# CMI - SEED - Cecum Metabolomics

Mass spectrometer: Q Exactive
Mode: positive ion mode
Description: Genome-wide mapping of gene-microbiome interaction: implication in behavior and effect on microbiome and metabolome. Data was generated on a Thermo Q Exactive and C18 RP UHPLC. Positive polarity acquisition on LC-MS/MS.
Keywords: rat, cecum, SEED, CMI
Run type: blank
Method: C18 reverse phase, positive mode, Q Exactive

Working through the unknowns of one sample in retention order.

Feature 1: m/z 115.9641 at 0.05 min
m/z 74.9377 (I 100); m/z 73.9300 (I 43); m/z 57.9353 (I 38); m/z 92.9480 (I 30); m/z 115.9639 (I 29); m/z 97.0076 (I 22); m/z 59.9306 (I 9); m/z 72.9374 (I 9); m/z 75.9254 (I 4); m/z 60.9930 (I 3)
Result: Likely inorganic or metal-containing ion.

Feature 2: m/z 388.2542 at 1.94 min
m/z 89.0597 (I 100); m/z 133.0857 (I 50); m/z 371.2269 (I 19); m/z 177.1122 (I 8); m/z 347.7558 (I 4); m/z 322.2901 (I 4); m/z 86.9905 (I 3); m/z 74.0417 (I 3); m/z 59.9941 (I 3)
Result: Likely Octaethylene glycol, OCCOCCOCCOCCOCCOCCOCCOCCO (C16H34O9, [M+NH4]+). Class: Organooxygen compounds.
Candidates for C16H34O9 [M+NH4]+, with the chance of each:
Octaethylene glycol, OCCOCCOCCOCCOCCOCCOCCOCCO, p=0.89
none of these, p=0.11
Assigned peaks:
371.2269 = C16H35O9+ loss of NH3
177.1122 = C8H17O4+
133.0857 = C6H13O3+
89.0597 = C4H9O2+

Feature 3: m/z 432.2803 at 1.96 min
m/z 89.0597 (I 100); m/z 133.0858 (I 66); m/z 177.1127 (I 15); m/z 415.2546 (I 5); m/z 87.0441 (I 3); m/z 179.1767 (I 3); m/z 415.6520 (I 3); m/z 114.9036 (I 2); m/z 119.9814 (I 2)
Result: Likely Nonaethylene glycol, OCCOCCOCCOCCOCCOCCOCCOCCOCCO (C18H38O10, [M+NH4]+). Class: Organooxygen compounds.
Candidates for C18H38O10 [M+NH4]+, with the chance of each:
Nonaethylene glycol, OCCOCCOCCOCCOCCOCCOCCOCCOCCO, p=0.87
none of these, p=0.13
Assigned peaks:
415.2546 = C18H39O10+ loss of NH3
177.1127 = C8H17O4+
133.0858 = C6H13O3+
89.0597 = C4H9O2+

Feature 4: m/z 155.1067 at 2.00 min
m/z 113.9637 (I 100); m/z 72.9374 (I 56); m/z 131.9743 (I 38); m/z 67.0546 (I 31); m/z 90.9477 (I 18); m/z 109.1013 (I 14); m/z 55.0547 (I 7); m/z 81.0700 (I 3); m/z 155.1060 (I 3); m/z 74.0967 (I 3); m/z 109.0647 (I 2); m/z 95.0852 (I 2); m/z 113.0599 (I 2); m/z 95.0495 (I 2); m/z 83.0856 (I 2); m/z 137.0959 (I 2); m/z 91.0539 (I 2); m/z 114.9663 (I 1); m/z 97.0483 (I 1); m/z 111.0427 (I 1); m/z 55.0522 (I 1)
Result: Likely formula C9H14O2 ([M+H]+, ion C9H15O2+). Some main peaks are unassigned, so the spectrum may be mixed.

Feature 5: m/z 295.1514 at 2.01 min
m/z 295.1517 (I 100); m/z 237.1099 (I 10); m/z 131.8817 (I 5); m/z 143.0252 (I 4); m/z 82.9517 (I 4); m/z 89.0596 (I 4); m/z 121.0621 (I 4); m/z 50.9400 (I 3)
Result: Best ion formula, uncertain: C14H24NaO5+.
Assigned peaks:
295.1517 = C14H24NaO5+ (precursor)
237.1099 = C11H18NaO4+ loss of C3H6O
121.0621 = C6H10NaO+
89.0596 = C4H9O2+

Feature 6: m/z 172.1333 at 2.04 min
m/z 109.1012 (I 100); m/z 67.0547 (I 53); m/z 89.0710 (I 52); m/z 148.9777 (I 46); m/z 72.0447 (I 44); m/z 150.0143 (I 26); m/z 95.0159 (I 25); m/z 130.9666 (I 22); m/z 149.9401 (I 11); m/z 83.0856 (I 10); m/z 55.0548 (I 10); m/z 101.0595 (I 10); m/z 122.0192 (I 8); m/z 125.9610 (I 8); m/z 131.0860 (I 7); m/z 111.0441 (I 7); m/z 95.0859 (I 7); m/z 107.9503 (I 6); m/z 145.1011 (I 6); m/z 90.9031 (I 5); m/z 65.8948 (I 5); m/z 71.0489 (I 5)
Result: Likely formula C9H17NO2 ([M+H]+, ion C9H18NO2+).
Candidates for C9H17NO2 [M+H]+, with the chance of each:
gabapentin, NCC1(CC(=O)O)CCCCC1, p=0.13
4-(2-aminoethyl)cyclohexane-1-carboxylic acid, NCCC1CCC(C(=O)O)CC1, p=0.04
none of these, p=0.83
Assigned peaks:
109.1012 = C8H13+ loss of CH5NO2
101.0595 = C5H9O2+ loss of C4H9N
95.0859 = C7H11+ loss of C2H7NO2
83.0856 = C6H11+ loss of C3H7NO2
72.0447 = C3H6NO+
71.0489 = C4H7O+
67.0547 = C5H7+
55.0548 = C4H7+

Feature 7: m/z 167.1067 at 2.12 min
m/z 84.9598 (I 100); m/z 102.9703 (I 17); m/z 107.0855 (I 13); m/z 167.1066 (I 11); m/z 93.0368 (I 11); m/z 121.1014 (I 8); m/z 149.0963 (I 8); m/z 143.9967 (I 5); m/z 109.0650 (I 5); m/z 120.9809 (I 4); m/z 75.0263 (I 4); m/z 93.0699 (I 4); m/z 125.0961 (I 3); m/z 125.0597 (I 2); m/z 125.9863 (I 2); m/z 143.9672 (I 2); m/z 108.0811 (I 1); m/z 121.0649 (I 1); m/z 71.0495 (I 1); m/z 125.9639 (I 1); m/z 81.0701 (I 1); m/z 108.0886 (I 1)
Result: Best ion formula, uncertain: C10H15O2+. Some main peaks are unassigned, so the spectrum may be mixed.

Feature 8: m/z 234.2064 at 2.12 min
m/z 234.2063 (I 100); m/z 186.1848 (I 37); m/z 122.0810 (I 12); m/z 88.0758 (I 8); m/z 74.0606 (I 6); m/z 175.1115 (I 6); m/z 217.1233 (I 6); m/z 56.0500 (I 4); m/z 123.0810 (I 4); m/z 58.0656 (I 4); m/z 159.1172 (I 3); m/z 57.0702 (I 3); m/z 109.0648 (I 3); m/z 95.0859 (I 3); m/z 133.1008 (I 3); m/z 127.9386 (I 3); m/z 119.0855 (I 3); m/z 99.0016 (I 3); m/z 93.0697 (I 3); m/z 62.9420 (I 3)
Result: Likely formula C12H27NO3 ([M+H]+, ion C12H28NO3+). Class: Organonitrogen compounds.
Candidates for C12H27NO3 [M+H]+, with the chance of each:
N,N-bis(2-hydroxyethyl)octan-1-amine oxide, CCCCCCCC[N+]([O-])(CCO)CCO, p=0.52
CCCCC(CC)C[N+]([O-])(CCO)CCO (in silico), p=0.03
none of these, p=0.45
Assigned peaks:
234.2063 = C12H28NO3+ (precursor)
186.1848 = C11H24NO+ loss of CH4O2
123.0810 = C8H11O+
122.0810 = C4H12NO3+
119.0855 = C9H11+
109.0648 = C7H9O+
95.0859 = C7H11+
93.0697 = C7H9+
88.0758 = C4H10NO+
74.0606 = C3H8NO+
58.0656 = C3H8N+
57.0702 = C4H9+
56.0500 = C3H6N+
